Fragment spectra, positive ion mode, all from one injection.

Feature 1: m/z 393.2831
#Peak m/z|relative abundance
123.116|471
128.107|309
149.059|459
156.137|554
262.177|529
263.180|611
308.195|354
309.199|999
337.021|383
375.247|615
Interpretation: Fragments with one fitting formula: 156.137 C9H18NO+, 128.107 C7H14NO+, 123.116 C9H15+. No formula scored well. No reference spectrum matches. It comes off at 1021 s.

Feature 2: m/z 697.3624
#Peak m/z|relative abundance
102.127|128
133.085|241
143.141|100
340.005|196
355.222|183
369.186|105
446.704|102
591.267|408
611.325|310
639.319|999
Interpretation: Fragments with one fitting formula: 133.085 C6H13O3+, 102.127 C6H16N+. No formula scored well. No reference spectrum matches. It comes off at 1027 s.

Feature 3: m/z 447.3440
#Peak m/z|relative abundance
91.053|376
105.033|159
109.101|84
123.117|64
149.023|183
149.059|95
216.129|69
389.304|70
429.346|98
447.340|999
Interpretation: Candidate ion formulas, none certain: C28H47O4+ (score 0.57, explains 58%). Assuming C28H47O4+: assigned ions: 389.304 C25H41O3+, 149.059 C9H9O2+, 149.023 C8H5O3+, 123.117 C9H15+, 109.101 C8H13+, 105.033 C7H5O+, 91.053 C7H7+. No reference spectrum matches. It comes off at 1030 s.

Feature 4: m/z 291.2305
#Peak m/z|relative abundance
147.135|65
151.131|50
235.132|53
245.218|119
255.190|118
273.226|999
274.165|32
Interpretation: The ion is C19H31O2+. A better scan would help confirm this. Much of the strong signal is not assigned to this ion. It comes off at 1033 s.

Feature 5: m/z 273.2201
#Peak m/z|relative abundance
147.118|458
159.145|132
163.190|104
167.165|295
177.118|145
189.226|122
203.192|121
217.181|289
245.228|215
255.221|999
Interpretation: The ion is C19H29O+. A better scan would help confirm this. Much of the strong signal is not assigned to this ion. It comes off at 1036 s.

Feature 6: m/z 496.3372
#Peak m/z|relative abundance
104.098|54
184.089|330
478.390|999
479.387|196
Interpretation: The ion is C24H51NO7P+. A better scan would help confirm this. Much of the strong signal is not assigned to this ion. It comes off at 1042 s.

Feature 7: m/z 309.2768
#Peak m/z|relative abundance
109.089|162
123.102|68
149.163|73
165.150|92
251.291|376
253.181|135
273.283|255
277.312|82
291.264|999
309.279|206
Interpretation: The ion is C20H37O2+. A better scan would help confirm this. It comes off at 1044 s.

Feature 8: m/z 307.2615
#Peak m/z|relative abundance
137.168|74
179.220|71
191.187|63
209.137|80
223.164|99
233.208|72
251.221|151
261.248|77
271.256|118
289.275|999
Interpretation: The ion is C20H35O2+. A better scan would help confirm this. Much of the strong signal is not assigned to this ion. It comes off at 1045 s.

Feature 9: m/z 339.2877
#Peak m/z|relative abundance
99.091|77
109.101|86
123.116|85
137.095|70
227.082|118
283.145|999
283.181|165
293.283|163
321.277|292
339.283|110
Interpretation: The ion is C21H39O3+. It comes off at 1046 s.

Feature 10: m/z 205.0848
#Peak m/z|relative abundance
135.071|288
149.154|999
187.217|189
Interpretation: The ion is C12H13O3+. A better scan would help confirm this. Much of the strong signal is not assigned to this ion. It comes off at 1050 s.

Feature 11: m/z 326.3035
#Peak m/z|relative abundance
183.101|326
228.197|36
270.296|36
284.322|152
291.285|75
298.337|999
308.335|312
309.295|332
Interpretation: The ion is C20H40NO2+. A better scan would help confirm this. Much of the strong signal is not assigned to this ion. It comes off at 1059 s.

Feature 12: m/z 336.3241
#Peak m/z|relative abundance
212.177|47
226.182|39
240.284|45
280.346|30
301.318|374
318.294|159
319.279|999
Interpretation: The ion is C22H42NO+. A better scan would help confirm this. Much of the strong signal is not assigned to this ion. It comes off at 1062 s.

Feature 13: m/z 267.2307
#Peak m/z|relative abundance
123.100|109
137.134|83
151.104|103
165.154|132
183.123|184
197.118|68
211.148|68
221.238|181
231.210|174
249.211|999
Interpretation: The ion is C17H31O2+. A better scan would help confirm this. Much of the strong signal is not assigned to this ion. It comes off at 1064 s.

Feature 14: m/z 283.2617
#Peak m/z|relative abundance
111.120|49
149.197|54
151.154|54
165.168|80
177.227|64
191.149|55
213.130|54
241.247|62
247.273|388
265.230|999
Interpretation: The ion is C18H35O2+. A better scan would help confirm this. Much of the strong signal is not assigned to this ion. It comes off at 1070 s.

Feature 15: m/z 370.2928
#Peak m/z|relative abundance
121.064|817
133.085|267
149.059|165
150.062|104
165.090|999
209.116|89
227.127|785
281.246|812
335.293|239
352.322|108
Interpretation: Ion C21H40NO4+, likely [M+NH4]+ of C21H36O4; structure open. Confidence 0.84. It comes off at 1080 s.
Fragment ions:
- 281.246 C18H33O2+ (C3H7NO2 lost)
- 227.127 C12H19O4+
- 165.090 C10H13O2+
- 149.059 C9H9O2+
- 121.064 C8H9O+

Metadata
Organism: Homo sapiens
Acquired on: LTQ Orbitrap Velos
Study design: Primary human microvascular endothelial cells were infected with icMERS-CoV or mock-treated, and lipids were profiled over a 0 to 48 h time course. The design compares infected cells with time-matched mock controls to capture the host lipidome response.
Time: 36 h
Material: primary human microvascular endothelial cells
Extract: MPLEx chloroform phase (lipids)
Treatment: icMERS-CoV infection
Method: lipidomics, positive mode, HSS T3 column, LTQ Orbitrap Velos
Study: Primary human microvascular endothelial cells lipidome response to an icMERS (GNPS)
Keywords: omics, lipidomics, MERS-CoV
MassIVE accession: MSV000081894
